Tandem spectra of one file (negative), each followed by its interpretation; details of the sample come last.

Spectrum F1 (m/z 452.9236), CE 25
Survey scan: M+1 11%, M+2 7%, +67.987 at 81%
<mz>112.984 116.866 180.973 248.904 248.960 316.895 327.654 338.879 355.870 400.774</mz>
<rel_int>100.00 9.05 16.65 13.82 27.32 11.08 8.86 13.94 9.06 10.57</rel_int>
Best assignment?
Likely inorganic or metal-containing ion. RT = 1289 s

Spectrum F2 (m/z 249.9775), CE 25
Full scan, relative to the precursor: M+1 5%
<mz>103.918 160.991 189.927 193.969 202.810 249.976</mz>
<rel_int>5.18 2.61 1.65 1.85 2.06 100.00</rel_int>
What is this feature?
Likely inorganic or metal-containing ion. RT = 1298 s

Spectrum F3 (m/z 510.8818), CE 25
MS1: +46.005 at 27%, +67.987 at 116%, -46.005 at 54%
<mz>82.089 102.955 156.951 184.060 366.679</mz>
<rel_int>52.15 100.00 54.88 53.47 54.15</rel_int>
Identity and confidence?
Likely inorganic or metal-containing ion. RT = 1298 s

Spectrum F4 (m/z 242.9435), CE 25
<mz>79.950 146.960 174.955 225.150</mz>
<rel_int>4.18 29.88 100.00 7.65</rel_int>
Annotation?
Likely inorganic or metal-containing ion. A better scan would help confirm this. The spectrum may be mixed. RT = 1299 s

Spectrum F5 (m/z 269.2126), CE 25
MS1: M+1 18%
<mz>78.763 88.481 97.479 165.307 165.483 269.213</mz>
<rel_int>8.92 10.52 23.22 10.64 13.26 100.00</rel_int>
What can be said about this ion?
Ion formula C16H29O3-; adduct and structure open. A better scan would help confirm this. RT = 1301 s

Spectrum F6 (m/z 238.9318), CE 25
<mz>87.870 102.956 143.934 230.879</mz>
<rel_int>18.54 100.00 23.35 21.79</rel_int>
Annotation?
Likely inorganic or metal-containing ion. The spectrum may be mixed. RT = 1301 s

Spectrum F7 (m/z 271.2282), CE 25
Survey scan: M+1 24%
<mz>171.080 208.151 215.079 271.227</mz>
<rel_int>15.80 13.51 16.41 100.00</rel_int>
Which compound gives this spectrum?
Best ion formula, uncertain: C16H31O3-. A better scan would help confirm this. RT = 1302 s

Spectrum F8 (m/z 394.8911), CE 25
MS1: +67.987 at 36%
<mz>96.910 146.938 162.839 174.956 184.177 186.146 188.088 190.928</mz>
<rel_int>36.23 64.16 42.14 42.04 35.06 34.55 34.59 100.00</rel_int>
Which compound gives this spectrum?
Likely inorganic or metal-containing ion. RT = 1303 s

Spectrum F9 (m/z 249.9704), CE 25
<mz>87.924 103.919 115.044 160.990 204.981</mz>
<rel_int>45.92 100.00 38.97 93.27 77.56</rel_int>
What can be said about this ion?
Likely inorganic or metal-containing ion. The spectrum may be mixed. RT = 1304 s

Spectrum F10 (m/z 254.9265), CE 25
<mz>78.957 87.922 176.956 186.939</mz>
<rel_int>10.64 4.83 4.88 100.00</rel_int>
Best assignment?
Likely inorganic or metal-containing ion. The spectrum may be mixed. RT = 1314 s

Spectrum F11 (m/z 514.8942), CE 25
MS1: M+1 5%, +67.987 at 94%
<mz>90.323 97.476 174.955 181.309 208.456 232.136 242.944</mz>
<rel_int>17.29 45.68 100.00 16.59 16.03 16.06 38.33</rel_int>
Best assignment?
Likely inorganic or metal-containing ion. A better scan would help confirm this. RT = 1316 s

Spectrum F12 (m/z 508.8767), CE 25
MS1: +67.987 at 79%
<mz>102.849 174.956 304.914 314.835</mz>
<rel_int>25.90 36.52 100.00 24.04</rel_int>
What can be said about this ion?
Likely inorganic or metal-containing ion. RT = 1319 s

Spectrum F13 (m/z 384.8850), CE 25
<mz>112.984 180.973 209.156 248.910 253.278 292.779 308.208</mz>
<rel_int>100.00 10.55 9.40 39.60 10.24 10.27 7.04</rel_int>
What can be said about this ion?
Likely inorganic or metal-containing ion. The spectrum may be mixed. RT = 1324 s

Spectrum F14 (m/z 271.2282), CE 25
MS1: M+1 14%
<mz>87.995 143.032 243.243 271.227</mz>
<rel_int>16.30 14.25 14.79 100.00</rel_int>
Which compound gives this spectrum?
Best ion formula, uncertain: C16H31O3-. A better scan would help confirm this. RT = 1324 s

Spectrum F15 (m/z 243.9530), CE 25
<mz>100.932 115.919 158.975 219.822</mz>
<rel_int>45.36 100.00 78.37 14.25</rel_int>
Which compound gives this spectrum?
Likely inorganic or metal-containing ion. RT = 1332 s

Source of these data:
Organism: Homo sapiens
Instrument: Thermo Q Exactive Orbitrap
This injection: a blank or control run
Sample: method: negative ion mode; strain: RCC4; extract: methanol-chloroform lipid extraction; genotype: control shRNA (shNC); medium: DMEM with 10% fetal bovine serum; material: renal cancer cells
Study: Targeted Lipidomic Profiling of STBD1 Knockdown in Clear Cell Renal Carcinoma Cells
